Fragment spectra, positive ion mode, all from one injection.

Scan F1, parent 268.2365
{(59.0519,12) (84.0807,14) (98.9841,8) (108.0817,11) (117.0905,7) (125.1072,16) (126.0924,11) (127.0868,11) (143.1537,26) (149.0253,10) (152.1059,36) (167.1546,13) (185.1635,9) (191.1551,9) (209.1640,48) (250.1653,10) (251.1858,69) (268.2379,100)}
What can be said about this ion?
Losses from the precursor: C3H9N to 209.1640. By mass alone: 143.1537 C8H19N2+, 108.0817 C7H10N+, 84.0807 C5H10N+. Often a marker: 84.0807 (lysine or pipecolate immonium); isomers are possible. RT 1.2 min.

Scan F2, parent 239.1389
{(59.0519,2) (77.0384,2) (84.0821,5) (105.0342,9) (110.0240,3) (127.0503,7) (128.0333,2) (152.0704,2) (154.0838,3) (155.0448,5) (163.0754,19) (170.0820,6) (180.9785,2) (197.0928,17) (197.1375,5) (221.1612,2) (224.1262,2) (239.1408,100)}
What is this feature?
Formula candidates: C12H19N2O3+, score 0.33. Losses from the precursor: C3H6 to 197.0928. By mass alone: 110.0240 C5H4NO2+, 84.0821 C5H10N+. Often a marker: 84.0821 (lysine or pipecolate immonium); isomers are possible. RT 4.9 min.

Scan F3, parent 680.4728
{(439.2028,3) (495.2656,14) [C30H40O4P+] (551.3288,16) [C34H48O4P+] (607.3906,24) [C38H56O4P+] (663.4537,100) [C42H64O4P+] (680.4825,37) [precursor]}
Which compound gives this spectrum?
Likely Tris(2,4-di-tert-butylphenyl)phosphate, CC(C)(C)c1ccc(OP(=O)(Oc2ccc(C(C)(C)C)cc2C(C)(C)C)Oc2ccc(C(C)(C)C)cc2C(C)(C)C)c(C(C)(C)C)c1 or a close isomer (C42H63O4P, [M+NH4]+). Class: Organic phosphoric acids and derivatives. RT 5.1 min.
Structure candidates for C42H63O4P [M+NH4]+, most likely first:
Tris(2,4-di-tert-butylphenyl)phosphate, CC(C)(C)c1ccc(OP(=O)(Oc2ccc(C(C)(C)C)cc2C(C)(C)C)Oc2ccc(C(C)(C)C)cc2C(C)(C)C)c(C(C)(C)C)c1 36%
tris(3,5-ditert-butylphenyl) phosphate, CC(C)(C)c1cc(OP(=O)(Oc2cc(C(C)(C)C)cc(C(C)(C)C)c2)Oc2cc(C(C)(C)C)cc(C(C)(C)C)c2)cc(C(C)(C)C)c1 4%
not listed 60%

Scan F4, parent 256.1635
{(59.0527,7) (84.0813,8) [C5H10N+] (85.0404,9) [C3H5N2O+] (89.0601,8) (102.0944,6) (105.0337,20) [C7H5O+] (113.9492,9) (127.0871,30) [C6H11N2O+] (133.0824,5) (154.9768,17) (163.0740,57) [C10H11O2+] (172.1140,4) (173.1295,5) [C8H17N2O2+] (196.1414,4) (214.1543,21) [C10H20N3O2+] (226.1579,5) (239.1376,100) [C12H19N2O3+] (256.1652,55) [precursor]}
Annotation?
Tentative composition C12H22N3O3+. RT 5.1 min.

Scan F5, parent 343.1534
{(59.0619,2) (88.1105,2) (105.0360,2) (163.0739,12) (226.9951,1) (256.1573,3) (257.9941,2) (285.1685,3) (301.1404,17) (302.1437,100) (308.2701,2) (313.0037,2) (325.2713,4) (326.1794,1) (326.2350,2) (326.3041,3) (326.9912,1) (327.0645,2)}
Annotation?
Tentative composition C20H23O5+. Much of the strong signal is not assigned to this ion. RT 5.3 min.

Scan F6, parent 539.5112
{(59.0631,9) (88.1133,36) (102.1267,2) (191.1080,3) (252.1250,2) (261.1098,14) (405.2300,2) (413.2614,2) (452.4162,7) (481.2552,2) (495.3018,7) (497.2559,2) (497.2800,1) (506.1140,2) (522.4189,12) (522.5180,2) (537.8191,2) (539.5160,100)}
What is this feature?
By mass alone: 102.1267 C6H16N+, 88.1133 C5H14N+. RT 5.7 min.

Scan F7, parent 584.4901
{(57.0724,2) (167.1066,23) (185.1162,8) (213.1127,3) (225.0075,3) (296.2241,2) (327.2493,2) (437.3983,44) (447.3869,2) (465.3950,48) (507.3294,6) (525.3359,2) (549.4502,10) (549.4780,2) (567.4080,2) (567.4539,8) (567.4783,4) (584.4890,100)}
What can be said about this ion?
Formula candidates: C34H66NO6+, score 0.55. Assuming C34H66NO6+: peaks explained: 549.4502 C34H61O5+, 465.3950 C29H53O4+, 437.3983 C28H53O3+, 327.2493 C19H35O4+, 213.1127 C11H17O4+, 185.1162 C10H17O3+, 167.1066 C10H15O2+. Losses from the precursor: H2O + NH3 to 549.4502. RT 6.1 min.

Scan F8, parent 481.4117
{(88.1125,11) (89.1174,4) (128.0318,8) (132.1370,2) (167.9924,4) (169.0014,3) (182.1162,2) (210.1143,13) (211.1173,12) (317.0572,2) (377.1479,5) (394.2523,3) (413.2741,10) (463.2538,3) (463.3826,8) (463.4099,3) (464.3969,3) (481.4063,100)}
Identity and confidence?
By mass alone: 132.1370 C7H18NO+, 88.1125 C5H14N+. RT 6.2 min.

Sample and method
Source: Mus musculus
Strain: C57BL/6
Treatment: high-fat diet, diet reversed to control
Time: 24 weeks of age
Material: sciatic nerve
Dataset: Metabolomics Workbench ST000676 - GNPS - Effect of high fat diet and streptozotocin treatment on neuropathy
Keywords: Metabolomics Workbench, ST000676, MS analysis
